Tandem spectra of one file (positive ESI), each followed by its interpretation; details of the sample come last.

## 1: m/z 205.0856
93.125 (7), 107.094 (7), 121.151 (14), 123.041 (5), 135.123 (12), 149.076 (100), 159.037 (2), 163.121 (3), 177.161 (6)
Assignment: The ion is C12H13O3+. A better scan would help confirm this. Much of the strong signal is not assigned to this ion. Elutes at 5.7 min.

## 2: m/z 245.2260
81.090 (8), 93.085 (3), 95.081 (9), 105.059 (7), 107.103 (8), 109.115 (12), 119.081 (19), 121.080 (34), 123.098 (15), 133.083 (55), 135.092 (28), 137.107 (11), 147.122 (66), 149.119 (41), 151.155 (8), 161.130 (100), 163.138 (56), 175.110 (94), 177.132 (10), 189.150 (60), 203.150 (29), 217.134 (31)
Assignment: The ion is C18H29+. May be an in-source fragment. Much of the strong signal is not assigned to this ion. Elutes at 5.7 min.

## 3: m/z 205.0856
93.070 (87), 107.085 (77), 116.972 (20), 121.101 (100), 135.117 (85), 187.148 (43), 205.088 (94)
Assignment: Ion formula probably C12H13O3+. Elutes at 5.7 min.
Peak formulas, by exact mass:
  205.088 C12H13O3+ precursor
  121.101 C9H13+ (C3O3 lost)
  107.085 C8H11+ (C4H2O3 lost)
  93.070 C7H9+

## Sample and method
Sample origin: Homo sapiens
Study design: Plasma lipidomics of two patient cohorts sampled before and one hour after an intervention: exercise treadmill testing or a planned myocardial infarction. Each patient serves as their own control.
This injection: method: LC-MS positive mode, Orbitrap Velos, CSH column; extract: modified Folch chloroform/methanol; material: plasma
Study: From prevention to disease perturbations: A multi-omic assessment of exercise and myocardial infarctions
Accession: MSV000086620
